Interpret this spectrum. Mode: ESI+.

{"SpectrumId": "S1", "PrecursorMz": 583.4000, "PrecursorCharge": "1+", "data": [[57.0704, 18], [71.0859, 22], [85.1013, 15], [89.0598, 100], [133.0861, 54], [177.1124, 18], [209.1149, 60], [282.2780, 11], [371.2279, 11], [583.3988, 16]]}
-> By mass alone: 89.0598 C4H9O2+, 85.1013 C6H13+, 71.0859 C5H11+, 57.0704 C4H9+. Commonly read as 89.0598 (polyethylene glycol unit), though other structures fit. RT 340 s.

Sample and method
Sample origin: Rattus norvegicus
Mass spectrometer: Q Exactive
Material: feces
Title: ONR RatStudy
Keywords: Sleep Deprivation
